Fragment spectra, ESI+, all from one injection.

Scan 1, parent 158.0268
{70.9957 ... 8 = C3H3S+ loss of C3H5NO2; 85.0109 ... 3; 112.0202 ... 45; 113.0288 ... 100; 114.0321 ... 10; 115.0229 ... 4; 158.0274 ... 35 = C6H8NO2S+ (precursor)}
Assignment: [M+H]+ of C6H7NO2S, probably Cc1ncsc1CC(=O)O. Estimated probability 0.74. RT = 0.6 min.
Structure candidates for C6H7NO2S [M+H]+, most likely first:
- Cc1ncsc1CC(=O)O, p=74%
- none of these, p=26%

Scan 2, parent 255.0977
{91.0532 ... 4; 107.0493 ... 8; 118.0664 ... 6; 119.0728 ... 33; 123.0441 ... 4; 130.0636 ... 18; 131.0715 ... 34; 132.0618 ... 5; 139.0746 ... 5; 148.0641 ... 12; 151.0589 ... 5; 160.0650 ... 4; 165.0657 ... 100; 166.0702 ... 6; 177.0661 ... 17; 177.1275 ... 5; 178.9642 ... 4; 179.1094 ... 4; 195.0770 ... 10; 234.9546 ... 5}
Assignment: Precursor loses C2H4O2 to 195.0770. Small ions: 107.0493 C7H7O+. RT = 1.4 min

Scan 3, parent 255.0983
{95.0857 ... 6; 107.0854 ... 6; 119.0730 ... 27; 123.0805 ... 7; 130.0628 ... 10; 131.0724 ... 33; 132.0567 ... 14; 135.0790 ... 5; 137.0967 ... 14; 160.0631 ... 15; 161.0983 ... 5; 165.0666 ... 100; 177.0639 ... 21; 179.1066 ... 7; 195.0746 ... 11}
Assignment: Ion formula C11H15N2O5+; adduct and structure open. RT = 1.5 min

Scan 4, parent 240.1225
{105.0704 ... 9 = C8H9+; 115.0528 ... 2; 133.0641 ... 11 = C9H9O+; 161.0589 ... 100 = C10H9O2+ loss of C2H9NO2; 162.0625 ... 9; 179.0700 ... 73 = C10H11O3+ loss of C2H7NO; 180.0714 ... 5}
Assignment: Ion formula probably C12H18NO4+. Estimated probability 0.78. RT = 2.2 min

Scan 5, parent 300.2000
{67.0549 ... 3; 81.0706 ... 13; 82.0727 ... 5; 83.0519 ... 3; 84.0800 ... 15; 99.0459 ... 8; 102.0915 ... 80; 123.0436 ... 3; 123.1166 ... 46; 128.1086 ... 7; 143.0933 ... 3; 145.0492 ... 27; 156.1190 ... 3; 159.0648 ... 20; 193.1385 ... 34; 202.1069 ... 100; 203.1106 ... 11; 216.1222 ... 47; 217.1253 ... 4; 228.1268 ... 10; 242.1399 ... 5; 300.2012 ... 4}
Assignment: Reads as magnesium adduct ion (MgC12H31NO4Na+). Estimated probability 0.56. RT = 2.7 min

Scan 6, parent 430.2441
{81.0702 ... 2; 84.0805 ... 3; 99.0440 ... 7 = C5H7O2+; 102.0918 ... 7 = C5H12NO+; 115.0391 ... 13 = C5H7O3+; 123.1169 ... 16 = C9H15+; 124.1188 ... 2; 159.0654 ... 38 = C7H11O4+; 160.0688 ... 3; 176.0918 ... 3; 216.1233 ... 100 = C10H18NO4+; 217.1262 ... 13; 242.1388 ... 8 = C12H20NO4+; 307.0429 ... 3; 309.0378 ... 2; 430.2435 ... 9 = C21H36NO8+ (precursor)}
Assignment: [M+H]+ of C21H35NO8, probably COC(=O)CCC(=O)OCCN1C(C)(C)CC(OC(=O)CCC(=O)OC)CC1(C)C. Likely class: Carboxylic acids and derivatives. Estimated probability 0.78. RT = 3.0 min.
Structure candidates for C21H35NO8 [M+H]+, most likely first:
- COC(=O)CCC(=O)OCCN1C(C)(C)CC(OC(=O)CCC(=O)OC)CC1(C)C, p=78%
- none of these, p=22%

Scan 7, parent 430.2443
{97.0636 ... 8; 99.0438 ... 9 = C5H7O2+; 102.0921 ... 12 = C5H12NO+; 115.0381 ... 12 = C5H7O3+; 123.0423 ... 8; 123.1156 ... 27; 159.0660 ... 29; 193.0482 ... 8 = C10H9O4+; 209.0793 ... 8; 216.1235 ... 100 = C10H18NO4+; 223.0952 ... 7 = C12H15O4+; 225.1155 ... 6; 267.1199 ... 10; 268.1272 ... 6; 281.1414 ... 6; 430.2444 ... 15 = C21H36NO8+ (precursor)}
Assignment: Ion C21H36NO8+, likely [M+H]+ of C21H35NO8; structure open. A better scan would help confirm this. Estimated probability 0.75. RT = 3.0 min.
Structure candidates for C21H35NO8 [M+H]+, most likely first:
- COC(=O)CCC(=O)OCCN1C(C)(C)CC(OC(=O)CCC(=O)OC)CC1(C)C, p=35%
- none of these, p=65%

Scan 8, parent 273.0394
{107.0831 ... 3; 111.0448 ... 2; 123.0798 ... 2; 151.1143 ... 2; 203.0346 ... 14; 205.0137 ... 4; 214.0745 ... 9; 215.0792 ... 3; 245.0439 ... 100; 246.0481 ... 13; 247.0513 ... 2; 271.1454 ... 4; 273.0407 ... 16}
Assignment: Precursor loses CO to 245.0439. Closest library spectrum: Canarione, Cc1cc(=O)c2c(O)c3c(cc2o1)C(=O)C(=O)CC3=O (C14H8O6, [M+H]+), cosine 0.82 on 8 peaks; too weak to name it. RT = 3.1 min

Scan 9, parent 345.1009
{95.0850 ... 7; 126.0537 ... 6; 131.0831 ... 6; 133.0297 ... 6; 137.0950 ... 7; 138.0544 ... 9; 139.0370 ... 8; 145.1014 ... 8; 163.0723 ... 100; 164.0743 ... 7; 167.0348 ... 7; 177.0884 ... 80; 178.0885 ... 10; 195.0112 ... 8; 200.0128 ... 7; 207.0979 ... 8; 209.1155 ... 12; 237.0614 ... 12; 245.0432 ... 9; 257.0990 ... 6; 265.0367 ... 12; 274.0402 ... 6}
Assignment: Small ions: 145.1014 C11H13+, 95.0850 C7H11+. RT = 3.3 min

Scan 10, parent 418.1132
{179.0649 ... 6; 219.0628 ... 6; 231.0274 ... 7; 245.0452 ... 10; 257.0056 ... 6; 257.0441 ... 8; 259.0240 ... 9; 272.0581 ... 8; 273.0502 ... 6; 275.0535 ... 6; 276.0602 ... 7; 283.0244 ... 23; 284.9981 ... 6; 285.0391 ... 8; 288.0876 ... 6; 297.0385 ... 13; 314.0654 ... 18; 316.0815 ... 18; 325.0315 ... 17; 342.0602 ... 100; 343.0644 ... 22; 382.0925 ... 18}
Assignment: Tentative formulas, best first: C17H20F3N3O4P+ (97% of fragment height). The first would be C17H19F3N3O4P as [M+H]+. RT = 3.4 min

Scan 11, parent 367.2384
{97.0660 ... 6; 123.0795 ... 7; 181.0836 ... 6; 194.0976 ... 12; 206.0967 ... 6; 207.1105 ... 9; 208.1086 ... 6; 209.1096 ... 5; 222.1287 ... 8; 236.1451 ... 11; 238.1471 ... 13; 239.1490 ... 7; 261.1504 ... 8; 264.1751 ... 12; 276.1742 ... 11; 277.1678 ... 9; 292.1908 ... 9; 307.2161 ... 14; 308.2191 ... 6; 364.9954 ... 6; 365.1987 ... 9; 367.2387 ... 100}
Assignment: [M+H]+ of C23H30N2O2; best candidate, uncertain: Fumigaclavine C, C=CC(C)(C)c1[nH]c2cccc3c2c1CC1C3C(OC(C)=O)C(C)CN1C. RT = 3.5 min

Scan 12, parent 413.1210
{123.0442 ... 2; 179.0696 ... 2; 179.1060 ... 3; 209.0776 ... 3; 223.0941 ... 4 = C10H16NaO4+; 245.0453 ... 3; 305.0668 ... 2; 311.0126 ... 3; 326.0389 ... 100 = C15H11NaO7+•; 327.0464 ... 59 = C15H12NaO7+ loss of C5H10O; 328.0491 ... 13; 329.0483 ... 3; 367.0788 ... 2; 413.1244 ... 3 = C20H22NaO8+ (precursor)}
Assignment: Ion formula probably C20H22NaO8+. Estimated probability 0.58. RT = 3.6 min

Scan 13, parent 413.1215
{111.0802 ... 2; 123.0426 ... 4; 139.0750 ... 3; 181.0811 ... 4; 209.0778 ... 4; 255.0278 ... 5; 257.0417 ... 2; 269.0449 ... 2; 271.0629 ... 2; 285.0385 ... 2; 297.0389 ... 3; 305.0688 ... 2; 311.0179 ... 2; 312.0227 ... 2; 326.0403 ... 100 = C15H11NaO7+•; 327.0471 ... 66 = C15H12NaO7+ loss of C5H10O; 328.0480 ... 14; 395.1059 ... 3; 413.1194 ... 2 = C20H22NaO8+ (precursor)}
Assignment: Ion formula probably C20H22NaO8+. Estimated probability 0.58. RT = 3.7 min

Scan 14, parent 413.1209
{111.0796 ... 4 = C7H11O+; 121.0610 ... 5; 151.0381 ... 20 = C8H7O3+; 179.0673 ... 4 = C8H12NaO3+; 181.0866 ... 3; 191.0701 ... 4 = C11H11O3+; 207.1021 ... 4; 209.0760 ... 12; 223.0936 ... 7 = C10H16NaO4+; 245.0456 ... 5; 251.0909 ... 4; 259.0618 ... 3; 271.0579 ... 5 = C13H12NaO5+; 276.0560 ... 4; 283.1210 ... 3; 297.0415 ... 4; 306.0591 ... 4; 326.0400 ... 100 = C15H11NaO7+•; 327.0471 ... 58 = C15H12NaO7+ loss of C5H10O; 328.0521 ... 12; 411.1935 ... 4; 413.1214 ... 5 = C20H22NaO8+ (precursor)}
Assignment: Ion formula probably C20H22NaO8+. Estimated probability 0.58. RT = 3.7 min

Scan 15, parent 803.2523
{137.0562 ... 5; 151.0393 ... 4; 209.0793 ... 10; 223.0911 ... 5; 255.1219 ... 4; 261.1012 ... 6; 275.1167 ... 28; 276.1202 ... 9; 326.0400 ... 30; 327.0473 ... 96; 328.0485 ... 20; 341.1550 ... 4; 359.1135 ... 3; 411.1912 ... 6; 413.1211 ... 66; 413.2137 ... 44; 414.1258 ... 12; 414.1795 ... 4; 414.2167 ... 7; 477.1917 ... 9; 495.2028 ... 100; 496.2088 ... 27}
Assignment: Ion formula probably C40H44NaO16+. RT = 3.7 min

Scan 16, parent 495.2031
{93.0705 ... 4 = C7H9+; 109.0643 ... 5 = C7H9O+; 120.0819 ... 5; 123.0406 ... 7; 131.0497 ... 30 = C9H7O+; 132.0532 ... 5; 137.0946 ... 5; 145.0749 ... 15 = C9H9N2+; 181.0827 ... 7; 191.0688 ... 7; 221.1103 ... 5; 233.1048 ... 11 = C13H15NO3+•; 261.1029 ... 31 = C17H13N2O+; 262.1080 ... 8; 263.1111 ... 7; 265.1085 ... 5 = C15H13N4O+; 275.1182 ... 100 = C18H15N2O+; 276.1198 ... 14; 297.0364 ... 6; 330.1227 ... 9 = C20H16N3O2+; 477.1953 ... 5; 495.2061 ... 28 = C29H27N4O4+ (precursor)}
Assignment: Ion C29H27N4O4+, likely [M+H]+ of C29H26N4O4; structure open. Likely class: Carboxylic acids and derivatives. Estimated probability 0.83. RT = 3.7 min

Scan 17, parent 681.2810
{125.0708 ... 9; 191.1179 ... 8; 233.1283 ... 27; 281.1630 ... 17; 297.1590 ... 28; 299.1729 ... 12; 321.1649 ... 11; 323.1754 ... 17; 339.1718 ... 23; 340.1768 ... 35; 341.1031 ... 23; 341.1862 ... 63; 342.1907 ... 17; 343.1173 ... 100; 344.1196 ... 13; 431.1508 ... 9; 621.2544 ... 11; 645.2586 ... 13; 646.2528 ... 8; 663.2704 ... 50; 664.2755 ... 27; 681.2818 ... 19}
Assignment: Precursor loses H2O to 663.2704, 2 H2O to 645.2586. Small ions: 125.0708 C6H9N2O+. Tentative formulas, best first: C31H45N4O11S+ (97% of fragment height). RT = 3.9 min

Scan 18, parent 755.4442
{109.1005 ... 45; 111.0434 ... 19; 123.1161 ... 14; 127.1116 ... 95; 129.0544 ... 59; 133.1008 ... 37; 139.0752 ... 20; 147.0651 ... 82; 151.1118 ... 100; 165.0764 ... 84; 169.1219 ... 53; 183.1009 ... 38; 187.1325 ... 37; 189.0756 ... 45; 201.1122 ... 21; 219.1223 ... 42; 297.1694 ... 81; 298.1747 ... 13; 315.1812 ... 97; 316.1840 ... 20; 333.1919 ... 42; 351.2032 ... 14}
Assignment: Small ions: 169.1219 C10H17O2+, 151.1118 C10H15O+, 147.0651 C6H11O4+, 133.1008 C10H13+, 129.0544 C6H9O3+, 127.1116 C8H15O+, 123.1161 C9H15+, 109.1005 C8H13+. RT = 3.9 min

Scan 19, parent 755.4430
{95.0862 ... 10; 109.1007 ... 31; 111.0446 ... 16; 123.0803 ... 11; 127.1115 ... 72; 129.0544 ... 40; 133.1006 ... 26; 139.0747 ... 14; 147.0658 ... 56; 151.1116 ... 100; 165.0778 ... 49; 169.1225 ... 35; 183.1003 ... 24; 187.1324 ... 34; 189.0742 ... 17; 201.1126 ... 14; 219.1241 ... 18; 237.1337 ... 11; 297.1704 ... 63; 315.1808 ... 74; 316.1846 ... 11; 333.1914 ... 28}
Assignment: Small ions: 169.1225 C10H17O2+, 151.1116 C10H15O+, 133.1006 C10H13+, 129.0544 C6H9O3+, 127.1115 C8H15O+, 123.0803 C8H11O+, 111.0446 C6H7O2+, 109.1007 C8H13+. RT = 3.9 min

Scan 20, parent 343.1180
{95.0850 ... 1; 109.0972 ... 2; 121.1018 ... 2; 123.0797 ... 4 = C8H11O+; 135.0777 ... 1; 137.0971 ... 2; 139.0759 ... 1; 147.1169 ... 1; 213.0525 ... 4; 233.0381 ... 4; 243.0708 ... 2; 259.0607 ... 13 = C14H11O5+ loss of C5H8O; 260.0703 ... 3; 275.0535 ... 5 = C14H11O6+ loss of C5H8; 287.0553 ... 58 = C15H11O6+ loss of C4H8; 288.0583 ... 12; 289.0559 ... 3; 301.0718 ... 24; 302.0751 ... 4; 303.0747 ... 1; 310.0909 ... 1; 343.1181 ... 100 = C19H19O6+ (precursor)}
Assignment: Ion C19H19O6+, likely [M+H]+ of C19H18O6; structure open. A better scan would help confirm this. Estimated probability 0.92. RT = 4.0 min.
Structure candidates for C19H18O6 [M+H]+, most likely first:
- C=CC(C)(C)c1c(O)c2c3c(c(O)c(O)c(O)c3c1O)C(=O)C=C2C, p=6%
- isocudraniaxanthone B, C=CC(C)(C)c1c(OC)cc(O)c2c(=O)c3ccc(O)c(O)c3oc12, p=4%
- none of these, p=90%

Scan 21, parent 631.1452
{275.0558 ... 100; 276.0598 ... 15; 301.0335 ... 93 = C15H9O7+; 302.0393 ... 12; 313.1058 ... 11 = C18H17O5+; 363.0869 ... 31 = C21H15O6+; 385.0902 ... 19 = C20H17O8+; 487.0651 ... 15 = C26H15O10+; 499.0709 ... 11; 515.0623 ... 47 = C27H15O11+; 516.0662 ... 21; 517.0795 ... 20; 518.0817 ... 10; 543.0565 ... 45 = C28H15O12+ loss of C5H12O; 544.0591 ... 10; 567.1287 ... 36 = C32H23O10+ loss of CH2O2 + H2O; 577.1150 ... 18; 585.1400 ... 18 = C32H25O11+ loss of CH2O2; 595.1236 ... 75 = C33H23O11+ loss of 2 H2O; 596.1245 ... 29; 613.1346 ... 83 = C33H25O12+ loss of H2O; 614.1367 ... 25}
Assignment: Ion C33H27O13+, likely [M+H]+ of C33H26O13; structure open. Estimated probability 0.96. RT = 4.0 min

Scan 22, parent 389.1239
{114.0915 ... 10; 117.0700 ... 10 = C9H9+; 131.0496 ... 14 = C9H7O+; 131.0855 ... 100 = C10H11+; 132.0886 ... 11; 133.0280 ... 87 = C8H5O2+; 145.1013 ... 44 = C11H13+; 147.0443 ... 10 = C9H7O2+; 149.0595 ... 18 = C9H9O2+; 159.0799 ... 10 = C11H11O+; 161.0597 ... 45 = C10H9O2+; 175.0757 ... 12 = C11H11O2+; 185.1325 ... 10 = C14H17+; 195.1161 ... 11 = C15H15+; 213.1280 ... 16 = C15H17O+; 231.1383 ... 64; 232.1421 ... 10; 275.0554 ... 21 = C14H11O6+; 290.0430 ... 25; 305.0660 ... 34 = C15H13O7+ loss of C5H8O; 343.1174 ... 13 = C19H19O6+ loss of CH2O2; 389.1243 ... 16 = C20H21O8+ (precursor)}
Assignment: Ion formula probably C20H21O8+. Estimated probability 0.81. RT = 4.1 min

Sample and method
Organism or sample type: Penicillium janczewskii
MS platform: impact HD
Preparation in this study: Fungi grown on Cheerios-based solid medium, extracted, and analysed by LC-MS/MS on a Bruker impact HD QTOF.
Medium: Cheerios-based medium
Material: fungal culture extract
Title: Metabolomic fungi samples grown on a Cheerios-based medium UPDATED
Accession: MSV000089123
